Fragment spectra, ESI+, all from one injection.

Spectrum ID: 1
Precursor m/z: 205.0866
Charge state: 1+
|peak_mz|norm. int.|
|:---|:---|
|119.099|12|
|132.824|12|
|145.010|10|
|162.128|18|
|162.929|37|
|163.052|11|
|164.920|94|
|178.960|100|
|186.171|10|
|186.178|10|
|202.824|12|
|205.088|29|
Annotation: Reads as inorganic or metal-containing ion. Retention time: 0.1 min.

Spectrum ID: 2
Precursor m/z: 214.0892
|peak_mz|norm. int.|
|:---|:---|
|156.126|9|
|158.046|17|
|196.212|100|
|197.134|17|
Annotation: Tentative composition C10H16NO2S+. This scan alone may not settle the call. Much of the strong signal is not assigned to this ion. Retention time: 0.2 min.

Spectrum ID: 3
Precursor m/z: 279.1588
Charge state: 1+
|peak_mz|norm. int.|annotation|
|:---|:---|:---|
|103.129|4||
|123.142|4||
|138.054|4||
|144.917|4||
|149.023|100|C8H5O3+|
|162.929|8||
|164.920|5||
|220.971|5||
|252.929|12||
|260.787|4||
|262.180|19||
|262.762|4||
Annotation: Ion C16H23O4+, likely [M+H]+ of C16H22O4; structure open. Likely class: Benzene and substituted derivatives. This scan alone may not settle the call. Retention time: 0.5 min.
Structure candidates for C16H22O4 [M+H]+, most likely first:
Dibutyl phthalate, CCCCOC(=O)c1ccccc1C(=O)OCCCC: 0.30
Diisobutyl phthalate, CC(C)COC(=O)c1ccccc1C(=O)OCC(C)C: 0.10
MEHP, CCCCC(CC)COC(=O)c1ccccc1C(=O)O: 0.07
Octyl hydrogen phthalate, CCCCCCCCOC(=O)c1ccccc1C(=O)O: 0.05
not listed: 0.48

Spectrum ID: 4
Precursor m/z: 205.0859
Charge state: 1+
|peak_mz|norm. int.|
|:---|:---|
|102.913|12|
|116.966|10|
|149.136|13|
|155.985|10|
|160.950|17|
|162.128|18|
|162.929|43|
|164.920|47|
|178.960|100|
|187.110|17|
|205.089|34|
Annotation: Reads as inorganic or metal-containing ion. Retention time: 0.9 min.

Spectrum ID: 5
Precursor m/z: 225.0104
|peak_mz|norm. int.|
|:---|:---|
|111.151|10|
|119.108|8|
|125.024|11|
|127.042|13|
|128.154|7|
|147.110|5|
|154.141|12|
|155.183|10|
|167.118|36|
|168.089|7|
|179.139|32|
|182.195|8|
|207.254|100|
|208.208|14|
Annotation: No confident match or formula. Retention time: 1.1 min.

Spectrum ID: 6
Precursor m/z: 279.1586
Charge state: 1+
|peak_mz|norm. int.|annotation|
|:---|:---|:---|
|121.095|2||
|144.929|3||
|149.023|100|C8H5O3+|
|162.929|3||
|170.925|4||
|173.080|2||
|220.973|4||
|252.929|11||
|253.964|3||
|262.180|11||
|267.172|2||
Annotation: Ion C16H23O4+, likely [M+H]+ of C16H22O4; structure open. This scan alone may not settle the call. Retention time: 1.4 min.
Structure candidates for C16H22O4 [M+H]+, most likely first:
Dibutyl phthalate, CCCCOC(=O)c1ccccc1C(=O)OCCCC: 0.29
Diisobutyl phthalate, CC(C)COC(=O)c1ccccc1C(=O)OCC(C)C: 0.09
MEHP, CCCCC(CC)COC(=O)c1ccccc1C(=O)O: 0.06
Octyl hydrogen phthalate, CCCCCCCCOC(=O)c1ccccc1C(=O)O: 0.04
not listed: 0.52

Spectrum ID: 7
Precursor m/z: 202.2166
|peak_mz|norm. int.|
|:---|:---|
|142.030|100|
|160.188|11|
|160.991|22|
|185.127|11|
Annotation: Tentative composition C12H28NO+. This scan alone may not settle the call. Much of the strong signal is not assigned to this ion. Retention time: 1.6 min.

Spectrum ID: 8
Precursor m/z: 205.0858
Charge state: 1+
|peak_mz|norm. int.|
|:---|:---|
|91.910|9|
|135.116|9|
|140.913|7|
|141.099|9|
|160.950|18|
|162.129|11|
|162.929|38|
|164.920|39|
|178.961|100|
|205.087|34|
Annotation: Reads as inorganic or metal-containing ion. Retention time: 1.6 min.

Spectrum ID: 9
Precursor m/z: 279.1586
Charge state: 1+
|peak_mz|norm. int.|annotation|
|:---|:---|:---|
|94.017|3||
|141.963|2||
|149.023|100|C8H5O3+|
|162.930|5||
|164.850|2||
|220.970|5||
|252.928|10||
|260.088|2||
|262.180|14||
Annotation: Ion C16H23O4+, likely [M+H]+ of C16H22O4; structure open. This scan alone may not settle the call. Retention time: 1.8 min.
Structure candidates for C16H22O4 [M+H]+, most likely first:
Dibutyl phthalate, CCCCOC(=O)c1ccccc1C(=O)OCCCC: 0.30
Diisobutyl phthalate, CC(C)COC(=O)c1ccccc1C(=O)OCC(C)C: 0.10
MEHP, CCCCC(CC)COC(=O)c1ccccc1C(=O)O: 0.07
Octyl hydrogen phthalate, CCCCCCCCOC(=O)c1ccccc1C(=O)O: 0.05
not listed: 0.48

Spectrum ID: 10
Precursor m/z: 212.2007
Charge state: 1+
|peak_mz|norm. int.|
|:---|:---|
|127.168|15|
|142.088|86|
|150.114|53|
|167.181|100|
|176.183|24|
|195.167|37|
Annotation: Tentative composition C13H26NO+. Much of the strong signal is not assigned to this ion. Retention time: 1.9 min.

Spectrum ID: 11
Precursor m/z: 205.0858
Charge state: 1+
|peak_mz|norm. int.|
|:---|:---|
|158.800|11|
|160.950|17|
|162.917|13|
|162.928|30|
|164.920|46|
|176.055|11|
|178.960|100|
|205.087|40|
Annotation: Reads as inorganic or metal-containing ion. Retention time: 2.1 min.

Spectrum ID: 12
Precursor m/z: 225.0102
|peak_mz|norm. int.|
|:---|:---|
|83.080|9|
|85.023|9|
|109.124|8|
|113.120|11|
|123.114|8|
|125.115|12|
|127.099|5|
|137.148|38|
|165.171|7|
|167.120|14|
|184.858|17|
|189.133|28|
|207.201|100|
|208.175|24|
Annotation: Reads as inorganic or metal-containing ion. This scan alone may not settle the call. Retention time: 2.2 min.

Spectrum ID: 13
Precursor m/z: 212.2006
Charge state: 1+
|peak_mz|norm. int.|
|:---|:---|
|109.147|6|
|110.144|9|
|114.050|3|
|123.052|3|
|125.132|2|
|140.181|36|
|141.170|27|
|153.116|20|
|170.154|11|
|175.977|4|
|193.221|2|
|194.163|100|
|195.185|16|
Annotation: Tentative composition C13H26NO+. This scan alone may not settle the call. Much of the strong signal is not assigned to this ion. Retention time: 2.4 min.

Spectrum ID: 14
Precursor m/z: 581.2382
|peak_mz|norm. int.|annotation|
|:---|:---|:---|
|251.118|4|C16H15N2O+|
|253.097|25|C15H13N2O2+|
|283.108|3|C16H15N2O3+|
|295.107|39|C17H15N2O3+|
|297.123|20|C17H17N2O3+|
|402.181|6|C24H24N3O3+|
|463.213|7||
|508.210|12|C32H30NO5+ loss of CH3N3O|
|521.218|3|C31H29N4O4+ loss of C2H4O2|
|522.226|25||
|537.249|34|C32H33N4O4+ loss of CO2|
|563.228|10|C33H31N4O5+ loss of H2O|
|566.215|3||
|581.238|100|precursor|
Annotation: Ion C33H33N4O6+, likely [M+H]+ of C33H32N4O6; structure open. Likely class: Tetrapyrroles and derivatives. Retention time: 2.4 min.

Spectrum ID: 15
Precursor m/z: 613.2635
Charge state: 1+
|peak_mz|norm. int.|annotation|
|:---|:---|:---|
|253.097|10|C15H13N2O2+|
|267.113|9|C16H15N2O2+|
|295.107|20|C17H15N2O3+|
|297.123|24|C17H17N2O3+|
|299.139|7|C17H19N2O3+|
|312.110|49|C17H16N2O4+•|
|315.134|14|C17H19N2O4+|
|327.134|100|C18H19N2O4+|
|490.195|5|C27H28N3O6+|
|522.226|10|C33H32NO5+ loss of CH5N3O2|
|537.250|13|C32H33N4O4+ loss of C2H4O3|
|563.226|5|C33H31N4O5+ loss of CH6O2|
|581.238|77|C33H33N4O6+ loss of CH4O|
|613.272|21|precursor|
Annotation: Ion C34H37N4O7+, likely [M+H]+ of C34H36N4O7; structure open. Retention time: 2.4 min.

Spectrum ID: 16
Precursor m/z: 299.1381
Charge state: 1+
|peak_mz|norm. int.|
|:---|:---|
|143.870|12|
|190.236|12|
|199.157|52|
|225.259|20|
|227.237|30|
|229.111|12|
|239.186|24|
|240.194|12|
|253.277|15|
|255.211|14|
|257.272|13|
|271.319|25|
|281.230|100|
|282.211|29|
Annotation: Tentative composition C17H19N2O3+. This scan alone may not settle the call. Much of the strong signal is not assigned to this ion. Retention time: 2.5 min.

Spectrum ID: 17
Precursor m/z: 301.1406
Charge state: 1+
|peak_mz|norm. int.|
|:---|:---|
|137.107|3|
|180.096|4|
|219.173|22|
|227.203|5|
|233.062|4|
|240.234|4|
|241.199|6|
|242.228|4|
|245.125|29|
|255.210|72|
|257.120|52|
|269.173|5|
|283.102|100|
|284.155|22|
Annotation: Tentative composition C16H22NaO4+. This scan alone may not settle the call. Much of the strong signal is not assigned to this ion. Retention time: 2.5 min.

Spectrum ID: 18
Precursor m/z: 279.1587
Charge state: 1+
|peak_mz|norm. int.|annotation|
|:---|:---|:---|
|98.975|3||
|128.953|79||
|149.023|100|C8H5O3+|
|158.997|2||
|191.103|2||
|262.181|6||
Annotation: Ion C16H23O4+, likely [M+H]+ of C16H22O4; structure open. This scan alone may not settle the call. Retention time: 2.5 min.
Structure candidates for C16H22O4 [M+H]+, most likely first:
Dibutyl phthalate, CCCCOC(=O)c1ccccc1C(=O)OCCCC: 0.29
Diisobutyl phthalate, CC(C)COC(=O)c1ccccc1C(=O)OCC(C)C: 0.09
MEHP, CCCCC(CC)COC(=O)c1ccccc1C(=O)O: 0.06
Octyl hydrogen phthalate, CCCCCCCCOC(=O)c1ccccc1C(=O)O: 0.04
not listed: 0.52

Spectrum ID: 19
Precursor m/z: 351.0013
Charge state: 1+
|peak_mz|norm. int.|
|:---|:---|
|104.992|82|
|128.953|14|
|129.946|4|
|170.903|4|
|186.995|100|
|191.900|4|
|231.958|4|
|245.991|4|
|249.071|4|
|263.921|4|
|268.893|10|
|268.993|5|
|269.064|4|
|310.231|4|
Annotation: Reads as salt cluster ion (C8H12O8Na5+). Retention time: 2.6 min.

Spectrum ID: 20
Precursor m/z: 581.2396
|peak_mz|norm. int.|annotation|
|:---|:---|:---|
|253.115|16|C7H17N4O6+|
|267.265|4||
|285.189|7||
|295.117|100|C15H19O6+|
|297.161|4|C18H21N2O2+|
|537.328|20||
|538.301|3||
|563.237|4||
Annotation: Tentative composition C33H33N4O6+. This scan alone may not settle the call. Retention time: 2.8 min.

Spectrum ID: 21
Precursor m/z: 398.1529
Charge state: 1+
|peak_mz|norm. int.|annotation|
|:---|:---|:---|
|128.954|2||
|172.097|9|C8H14NO3+|
|253.079|100|C15H13N2S+|
|279.095|15|C17H15N2S+|
|398.153|94|precursor|
Annotation: [M+H]+ of C21H23N3O3S, probably O=C(O)COCCN1CCN(C2=Nc3ccccc3Sc3ccccc32)CC1. Retention time: 2.8 min.
Structure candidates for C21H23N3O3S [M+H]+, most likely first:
O=C(O)COCCN1CCN(C2=Nc3ccccc3Sc3ccccc32)CC1: 0.74
not listed: 0.26

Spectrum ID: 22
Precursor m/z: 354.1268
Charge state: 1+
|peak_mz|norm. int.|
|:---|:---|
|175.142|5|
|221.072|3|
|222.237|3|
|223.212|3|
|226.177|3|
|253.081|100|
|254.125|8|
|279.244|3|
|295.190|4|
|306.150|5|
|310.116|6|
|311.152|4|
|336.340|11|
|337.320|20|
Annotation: Composition C19H20N3O2S+; not identified further. This scan alone may not settle the call. Retention time: 2.9 min.

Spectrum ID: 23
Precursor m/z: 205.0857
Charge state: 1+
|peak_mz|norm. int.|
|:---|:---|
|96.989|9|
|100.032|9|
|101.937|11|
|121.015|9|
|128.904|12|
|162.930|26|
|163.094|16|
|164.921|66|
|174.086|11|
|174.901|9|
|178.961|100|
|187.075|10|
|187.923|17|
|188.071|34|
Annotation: Reads as inorganic or metal-containing ion. This scan alone may not settle the call. Retention time: 3.0 min.

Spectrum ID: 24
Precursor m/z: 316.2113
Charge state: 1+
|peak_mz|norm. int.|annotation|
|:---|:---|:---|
|102.091|8|C5H12NO+|
|123.117|3|C9H15+|
|159.065|2|C7H11O4+|
|176.092|11|C7H14NO4+|
|184.170|1||
|216.123|35|C10H18NO4+|
|256.163|2||
|257.177|1||
|260.149|2|C12H22NO5+ loss of C4H8|
|316.212|100|precursor|
Annotation: [M+H]+ of C16H29NO5; best candidate, uncertain: COC(=O)CCC(=O)OCCN1C(C)(C)CC(O)CC1(C)C. Retention time: 3.0 min.
Structure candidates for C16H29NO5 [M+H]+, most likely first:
COC(=O)CCC(=O)OCCN1C(C)(C)CC(O)CC1(C)C: 0.63
C=C(CC(=O)OC)OOCCN1C(C)(C)CC(O)CC1(C)C: 0.06
COC(=O)CCC(=O)OCCN1C(C)(C)CCC(O)C1(C)C: 0.03
not listed: 0.28

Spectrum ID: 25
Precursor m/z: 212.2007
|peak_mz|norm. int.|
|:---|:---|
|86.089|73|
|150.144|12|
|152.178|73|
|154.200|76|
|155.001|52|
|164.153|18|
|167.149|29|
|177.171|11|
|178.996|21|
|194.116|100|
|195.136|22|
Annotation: Tentative composition C13H26NO+. This scan alone may not settle the call. Much of the strong signal is not assigned to this ion. Retention time: 3.1 min.

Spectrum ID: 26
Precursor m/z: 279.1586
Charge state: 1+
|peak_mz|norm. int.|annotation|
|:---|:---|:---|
|109.101|4||
|128.953|3||
|146.193|2||
|149.023|100|C8H5O3+|
|161.136|2||
|162.927|3||
|168.018|3||
|197.128|3||
|220.972|3||
|252.928|11||
|261.226|4||
|262.179|15||
Annotation: Ion C16H23O4+, likely [M+H]+ of C16H22O4; structure open. Likely class: Benzene and substituted derivatives. This scan alone may not settle the call. Retention time: 3.1 min.
Structure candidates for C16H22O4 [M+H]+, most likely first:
Dibutyl phthalate, CCCCOC(=O)c1ccccc1C(=O)OCCCC: 0.30
Diisobutyl phthalate, CC(C)COC(=O)c1ccccc1C(=O)OCC(C)C: 0.10
MEHP, CCCCC(CC)COC(=O)c1ccccc1C(=O)O: 0.07
Octyl hydrogen phthalate, CCCCCCCCOC(=O)c1ccccc1C(=O)O: 0.05
not listed: 0.48

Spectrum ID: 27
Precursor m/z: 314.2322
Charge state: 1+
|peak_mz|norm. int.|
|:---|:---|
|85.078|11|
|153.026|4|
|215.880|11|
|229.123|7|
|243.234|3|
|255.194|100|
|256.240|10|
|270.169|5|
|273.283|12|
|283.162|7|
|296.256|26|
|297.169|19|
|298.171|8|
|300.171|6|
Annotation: Composition C17H32NO4+; not identified further. This scan alone may not settle the call. Retention time: 3.3 min.

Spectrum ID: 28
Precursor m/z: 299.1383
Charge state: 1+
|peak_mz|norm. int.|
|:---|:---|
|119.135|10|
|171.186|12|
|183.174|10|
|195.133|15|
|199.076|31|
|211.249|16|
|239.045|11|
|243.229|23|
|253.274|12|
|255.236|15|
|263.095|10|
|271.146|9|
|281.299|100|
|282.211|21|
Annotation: Tentative composition C17H19N2O3+. This scan alone may not settle the call. Much of the strong signal is not assigned to this ion. Retention time: 3.5 min.

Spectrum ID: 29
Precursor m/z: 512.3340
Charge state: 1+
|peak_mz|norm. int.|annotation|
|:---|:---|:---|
|104.107|32|C5H14NO+|
|184.073|100|C5H15NO4P+|
|258.110|2||
|494.324|9|C24H49NO7P+ loss of H2O|
|512.334|31|precursor|
Annotation: Tentatively the lipid LPC 16:0;O (C24H50NO8P, [M+H]+). Retention time: 3.5 min.

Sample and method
Instrument: LTQ Velos ETD
Sample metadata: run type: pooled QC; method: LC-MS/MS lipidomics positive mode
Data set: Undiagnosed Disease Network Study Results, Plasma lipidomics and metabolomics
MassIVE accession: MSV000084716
